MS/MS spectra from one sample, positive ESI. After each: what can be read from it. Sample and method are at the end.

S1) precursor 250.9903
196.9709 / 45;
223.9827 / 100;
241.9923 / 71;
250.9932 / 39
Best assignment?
Reads as inorganic or metal-containing ion. tR 0.7 min. CE 20.

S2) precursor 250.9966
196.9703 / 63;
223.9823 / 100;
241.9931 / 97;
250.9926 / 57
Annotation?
Reads as inorganic or metal-containing ion. A better scan would help confirm this. tR 0.8 min. CE 20.

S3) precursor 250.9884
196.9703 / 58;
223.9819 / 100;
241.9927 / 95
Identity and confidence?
Reads as inorganic or metal-containing ion. tR 1.1 min. CE 20.

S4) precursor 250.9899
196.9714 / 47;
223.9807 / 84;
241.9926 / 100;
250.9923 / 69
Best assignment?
Reads as inorganic or metal-containing ion. tR 1.1 min. CE 20.

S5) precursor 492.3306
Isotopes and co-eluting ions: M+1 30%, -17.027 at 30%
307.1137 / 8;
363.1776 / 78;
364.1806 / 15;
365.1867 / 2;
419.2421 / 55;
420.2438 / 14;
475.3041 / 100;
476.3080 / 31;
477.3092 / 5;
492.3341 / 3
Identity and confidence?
C28H47NO4P+; most likely C28H43O4P as [M+NH4]+. No structure assigned. tR 1.2 min. CE 20.

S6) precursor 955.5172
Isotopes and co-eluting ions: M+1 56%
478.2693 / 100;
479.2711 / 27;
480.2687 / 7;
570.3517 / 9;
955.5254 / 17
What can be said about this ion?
Best ion formula, uncertain: C52H79N2O10S2+. Another ion of the same compound would help confirm this. tR 1.6 min. CE 20.

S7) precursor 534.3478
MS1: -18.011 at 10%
383.3376 / 30 = C24H47OS+;
384.3424 / 16;
401.3474 / 93 = C24H49O2S+;
402.3513 / 22;
463.2964 / 43;
478.2722 / 44;
481.3039 / 100 = C27H45O5S+ (2 H2O + NH3 lost);
482.3063 / 38;
517.3314 / 17
Best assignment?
Composition C27H52NO7S+; not identified further. Class: Steroids and steroid derivatives. A better scan would help confirm this. tR 1.7 min. CE 20.

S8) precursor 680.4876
478.2672 / 20;
607.3999 / 21;
608.4054 / 10;
663.4612 / 100 = C42H64O4P+ (NH3 lost);
664.4659 / 53;
665.4673 / 11
Annotation?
Tentatively Tris(2,4-di-tert-butylphenyl)phosphate, CC(C)(C)c1ccc(OP(=O)(Oc2ccc(C(C)(C)C)cc2C(C)(C)C)Oc2ccc(C(C)(C)C)cc2C(C)(C)C)c(C(C)(C)C)c1 or a related isomer (C42H63O4P, [M+NH4]+). tR 1.7 min. CE 20.
Candidates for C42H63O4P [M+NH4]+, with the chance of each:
Tris(2,4-di-tert-butylphenyl)phosphate, CC(C)(C)c1ccc(OP(=O)(Oc2ccc(C(C)(C)C)cc2C(C)(C)C)Oc2ccc(C(C)(C)C)cc2C(C)(C)C)c(C(C)(C)C)c1, p=0.33
something else, p=0.67

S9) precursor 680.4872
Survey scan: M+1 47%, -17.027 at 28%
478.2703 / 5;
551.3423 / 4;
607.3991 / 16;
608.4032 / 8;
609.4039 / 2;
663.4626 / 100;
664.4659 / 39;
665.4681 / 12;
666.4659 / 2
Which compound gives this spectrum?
Best ion formula, uncertain: C42H67NO4P+. tR 1.7 min. CE 20.

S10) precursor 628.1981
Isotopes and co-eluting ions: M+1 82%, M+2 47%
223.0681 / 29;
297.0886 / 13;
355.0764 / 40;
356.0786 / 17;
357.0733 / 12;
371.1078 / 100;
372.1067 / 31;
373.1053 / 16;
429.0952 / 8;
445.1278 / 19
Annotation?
Reads as siloxane background ion. A better scan would help confirm this. tR 1.8 min. CE 20.

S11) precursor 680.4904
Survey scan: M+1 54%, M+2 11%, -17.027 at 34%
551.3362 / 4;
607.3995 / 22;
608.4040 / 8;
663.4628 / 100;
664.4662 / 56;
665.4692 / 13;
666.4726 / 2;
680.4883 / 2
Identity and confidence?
Best ion formula, uncertain: C42H67NO4P+. tR 1.8 min. CE 20.

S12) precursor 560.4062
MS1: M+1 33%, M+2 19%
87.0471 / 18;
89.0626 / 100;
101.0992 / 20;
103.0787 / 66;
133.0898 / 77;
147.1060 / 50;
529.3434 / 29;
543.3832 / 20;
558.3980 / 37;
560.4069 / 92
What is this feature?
Composition C26H58NO11+; not identified further. A better scan would help confirm this. tR 2.1 min. CE 20.

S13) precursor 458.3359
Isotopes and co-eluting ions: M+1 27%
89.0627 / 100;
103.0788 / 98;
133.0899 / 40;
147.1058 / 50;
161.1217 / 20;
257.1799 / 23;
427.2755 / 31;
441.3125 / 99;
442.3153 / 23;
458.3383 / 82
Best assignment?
Composition C21H48NO9+; not identified further. A better scan would help confirm this. tR 2.2 min. CE 20.

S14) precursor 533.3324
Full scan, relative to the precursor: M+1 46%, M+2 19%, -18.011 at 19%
89.0623 / 13;
337.2581 / 14;
462.2754 / 100;
463.2793 / 33;
480.2858 / 38;
481.2854 / 16;
498.2941 / 38 = C26H44NO6S+ (H2O + NH3 lost);
516.3075 / 56;
517.3120 / 19;
533.3326 / 30
What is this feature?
[M+NH4]+ of C26H45NO7S; probably Taurocholic acid, CC(CCC(=O)NCCS(=O)(=O)O)C1CCC2C3C(O)CC4CC(O)CCC4(C)C3CC(O)C12C or a near isomer. Class: Steroids and steroid derivatives. tR 3.0 min. CE 20.
Candidates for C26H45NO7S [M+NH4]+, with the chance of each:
Taurocholic acid, CC(CCC(=O)NCCS(=O)(=O)O)C1CCC2C3C(O)CC4CC(O)CCC4(C)C3CC(O)C12C, p=0.11
CC(CCC(=O)NCCS(=O)(=O)O)C1CCC2C3C(O)CC4CC(O)CCC4(C)C3(O)CCC12C, p=0.03
something else, p=0.86

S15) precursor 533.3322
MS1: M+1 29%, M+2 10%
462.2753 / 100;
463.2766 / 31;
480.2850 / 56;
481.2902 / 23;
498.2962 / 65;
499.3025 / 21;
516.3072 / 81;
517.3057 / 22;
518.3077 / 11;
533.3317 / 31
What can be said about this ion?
[M+NH4]+ of C26H45NO7S; probably Taurocholic acid, CC(CCC(=O)NCCS(=O)(=O)O)C1CCC2C3C(O)CC4CC(O)CCC4(C)C3CC(O)C12C or a near isomer. Class: Steroids and steroid derivatives. tR 3.2 min. CE 20.
Candidates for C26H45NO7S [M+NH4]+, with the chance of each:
Taurocholic acid, CC(CCC(=O)NCCS(=O)(=O)O)C1CCC2C3C(O)CC4CC(O)CCC4(C)C3CC(O)C12C, p=0.11
CC(CCC(=O)NCCS(=O)(=O)O)C1CCC2C3C(O)CC4CC(O)CCC4(C)C3(O)CCC12C, p=0.03
something else, p=0.86

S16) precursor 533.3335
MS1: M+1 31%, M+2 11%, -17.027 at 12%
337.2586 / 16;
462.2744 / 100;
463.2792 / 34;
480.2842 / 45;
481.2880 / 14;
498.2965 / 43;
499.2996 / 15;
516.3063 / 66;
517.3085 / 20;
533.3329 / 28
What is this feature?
[M+NH4]+ of C26H45NO7S; probably Taurocholic acid, CC(CCC(=O)NCCS(=O)(=O)O)C1CCC2C3C(O)CC4CC(O)CCC4(C)C3CC(O)C12C or a near isomer. Class: Steroids and steroid derivatives. tR 3.5 min. CE 20.
Candidates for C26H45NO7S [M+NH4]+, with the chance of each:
Taurocholic acid, CC(CCC(=O)NCCS(=O)(=O)O)C1CCC2C3C(O)CC4CC(O)CCC4(C)C3CC(O)C12C, p=0.11
CC(CCC(=O)NCCS(=O)(=O)O)C1CCC2C3C(O)CC4CC(O)CCC4(C)C3(O)CCC12C, p=0.03
something else, p=0.86

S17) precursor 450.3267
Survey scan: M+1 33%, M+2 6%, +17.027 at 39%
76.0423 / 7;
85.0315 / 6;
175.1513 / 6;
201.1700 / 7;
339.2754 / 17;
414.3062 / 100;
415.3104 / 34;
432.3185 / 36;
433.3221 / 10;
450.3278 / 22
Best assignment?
Composition C26H44NO5+; not identified further. tR 3.8 min. CE 20.

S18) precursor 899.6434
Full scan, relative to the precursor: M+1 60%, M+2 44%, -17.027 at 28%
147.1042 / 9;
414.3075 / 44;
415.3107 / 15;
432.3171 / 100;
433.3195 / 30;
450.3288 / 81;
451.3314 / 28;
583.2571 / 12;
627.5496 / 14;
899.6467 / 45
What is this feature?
Composition C52H87N2O10+; not identified further. A better scan would help confirm this. tR 3.9 min. CE 20.

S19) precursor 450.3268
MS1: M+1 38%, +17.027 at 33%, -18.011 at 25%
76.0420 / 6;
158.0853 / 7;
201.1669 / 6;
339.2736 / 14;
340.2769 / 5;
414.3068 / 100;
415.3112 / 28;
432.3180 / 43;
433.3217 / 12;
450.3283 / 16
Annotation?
Composition C26H44NO5+; not identified further. A better scan would help confirm this. tR 3.9 min. CE 20.

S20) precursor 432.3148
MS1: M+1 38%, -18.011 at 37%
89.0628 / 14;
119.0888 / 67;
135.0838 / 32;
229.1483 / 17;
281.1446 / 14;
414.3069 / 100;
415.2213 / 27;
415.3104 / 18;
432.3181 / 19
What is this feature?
Composition C26H42NO4+; not identified further. A better scan would help confirm this. tR 3.9 min. CE 20.

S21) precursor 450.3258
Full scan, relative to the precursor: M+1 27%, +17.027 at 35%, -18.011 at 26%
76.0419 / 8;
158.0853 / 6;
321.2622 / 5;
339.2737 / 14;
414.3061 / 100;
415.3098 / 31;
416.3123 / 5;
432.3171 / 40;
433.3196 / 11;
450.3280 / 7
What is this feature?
Composition C26H44NO5+; not identified further. tR 4.3 min. CE 20.

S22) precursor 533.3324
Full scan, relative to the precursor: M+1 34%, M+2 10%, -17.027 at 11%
337.2585 / 15;
462.2743 / 100;
463.2770 / 27;
480.2857 / 37;
481.2861 / 15;
498.2946 / 48 = C26H44NO6S+ (H2O + NH3 lost);
499.2999 / 12;
516.3052 / 66 = C26H46NO7S+ (NH3 lost);
517.3097 / 23;
533.3329 / 31
What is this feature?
[M+NH4]+ of C26H45NO7S; probably Taurocholic acid, CC(CCC(=O)NCCS(=O)(=O)O)C1CCC2C3C(O)CC4CC(O)CCC4(C)C3CC(O)C12C or a near isomer. Class: Steroids and steroid derivatives. tR 4.4 min. CE 20.
Candidates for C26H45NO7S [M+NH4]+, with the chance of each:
Taurocholic acid, CC(CCC(=O)NCCS(=O)(=O)O)C1CCC2C3C(O)CC4CC(O)CCC4(C)C3CC(O)C12C, p=0.11
CC(CCC(=O)NCCS(=O)(=O)O)C1CCC2C3C(O)CC4CC(O)CCC4(C)C3(O)CCC12C, p=0.03
something else, p=0.86

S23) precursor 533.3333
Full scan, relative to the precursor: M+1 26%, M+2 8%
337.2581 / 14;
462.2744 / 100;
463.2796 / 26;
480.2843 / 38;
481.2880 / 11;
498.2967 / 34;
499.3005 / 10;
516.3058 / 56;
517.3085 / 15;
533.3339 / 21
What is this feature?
[M+NH4]+ of C26H45NO7S; probably Taurocholic acid, CC(CCC(=O)NCCS(=O)(=O)O)C1CCC2C3C(O)CC4CC(O)CCC4(C)C3CC(O)C12C or a near isomer. Class: Steroids and steroid derivatives. tR 4.4 min. CE 20.
Candidates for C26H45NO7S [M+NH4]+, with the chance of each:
Taurocholic acid, CC(CCC(=O)NCCS(=O)(=O)O)C1CCC2C3C(O)CC4CC(O)CCC4(C)C3CC(O)C12C, p=0.11
CC(CCC(=O)NCCS(=O)(=O)O)C1CCC2C3C(O)CC4CC(O)CCC4(C)C3(O)CCC12C, p=0.03
something else, p=0.86

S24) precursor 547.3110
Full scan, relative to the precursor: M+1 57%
414.3063 / 100 = C23H44NO3S+;
415.3085 / 33;
432.3169 / 32 = C23H46NO4S+
Annotation?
C26H47N2O8S+; most likely C26H43NO8S as [M+NH4]+. No structure assigned. Class: Steroids and steroid derivatives. A better scan would help confirm this. tR 4.6 min. CE 20.
Candidates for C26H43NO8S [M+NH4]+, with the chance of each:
CC(CCC(=O)NCC(=O)O)C1CCC2C3C(O)CC4CC(OS(=O)(=O)O)CCC4(C)C3CCC12C, p=0.05
glycochenodeoxycholic acid 7-sulfate, CC(CCC(=O)NCC(=O)O)C1CCC2C3C(OS(=O)(=O)O)CC4CC(O)CCC4(C)C3CCC12C, p=0.03
glycodeoxycholic acid 3-sulfate, CC(CCC(=O)NCC(=O)O)C1CCC2C3CCC4CC(OS(=O)(=O)O)CCC4(C)C3CC(O)C12C, p=0.03
something else, p=0.89

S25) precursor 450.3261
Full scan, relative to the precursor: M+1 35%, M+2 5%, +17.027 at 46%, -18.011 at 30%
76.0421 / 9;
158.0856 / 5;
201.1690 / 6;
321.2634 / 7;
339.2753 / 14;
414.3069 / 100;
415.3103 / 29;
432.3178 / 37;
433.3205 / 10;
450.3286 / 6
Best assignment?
Best ion formula, uncertain: C26H44NO5+. This spectrum alone may not be enough to confirm it. tR 5.1 min. CE 20.

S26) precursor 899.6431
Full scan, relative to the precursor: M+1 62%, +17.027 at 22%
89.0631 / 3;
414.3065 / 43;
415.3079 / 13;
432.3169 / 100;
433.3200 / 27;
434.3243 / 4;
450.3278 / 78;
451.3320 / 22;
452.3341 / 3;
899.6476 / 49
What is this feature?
Composition C52H87N2O10+; not identified further. A better scan would help confirm this. tR 5.1 min. CE 20.

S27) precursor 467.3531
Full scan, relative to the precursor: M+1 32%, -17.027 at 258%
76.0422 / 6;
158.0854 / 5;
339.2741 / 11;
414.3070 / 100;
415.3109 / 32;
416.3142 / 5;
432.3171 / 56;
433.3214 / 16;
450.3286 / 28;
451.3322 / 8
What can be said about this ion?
Composition C26H47N2O5+; not identified further. A better scan would help confirm this. tR 5.2 min. CE 20.

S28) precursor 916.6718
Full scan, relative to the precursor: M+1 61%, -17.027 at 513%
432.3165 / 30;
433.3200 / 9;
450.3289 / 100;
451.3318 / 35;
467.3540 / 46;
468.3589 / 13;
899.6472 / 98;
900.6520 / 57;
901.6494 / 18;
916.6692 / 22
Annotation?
Best ion formula, uncertain: C52H90N3O10+. Another ion of the same compound would help confirm this. tR 5.2 min. CE 20.

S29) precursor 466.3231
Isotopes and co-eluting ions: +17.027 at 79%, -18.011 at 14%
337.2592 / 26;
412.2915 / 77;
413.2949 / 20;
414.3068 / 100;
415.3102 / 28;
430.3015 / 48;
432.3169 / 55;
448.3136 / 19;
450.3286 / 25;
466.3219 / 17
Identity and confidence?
Best ion formula, uncertain: C26H44NO6+. tR 5.6 min. CE 20.

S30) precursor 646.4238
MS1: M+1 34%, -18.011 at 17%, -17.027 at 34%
381.3206 / 66;
399.3314 / 81;
400.3373 / 24;
417.3433 / 50;
575.3659 / 30;
593.3749 / 43 = C33H53O9+ (2 H2O + NH3 lost);
611.3868 / 50;
629.3965 / 100 = C33H57O11+ (NH3 lost);
630.3982 / 35;
646.4239 / 69 = C33H60NO11+ (precursor)
What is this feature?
Best ion formula, uncertain: C33H60NO11+. Class: Steroids and steroid derivatives. tR 5.7 min. CE 20.

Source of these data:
Organism or sample type: Homo sapiens
Acquired on: Bruker Impact II QqTOF
Study design: Serum metabolomics of adults with NAFLD-related cirrhosis, grouped as compensated or decompensated at baseline. The study asks whether serum metabolic signatures support gut microbial signatures of hepatic decompensation.
Sample: material: serum; clinical group: decompensated NAFLD-related cirrhosis; method: HILIC; SeQuant ZIC-pHILIC Column; Bruker Impact II QqTOF; chromatography: HILIC; SeQuant ZIC-pHILIC Column
Title: Cirrhosis-related metabolomics study
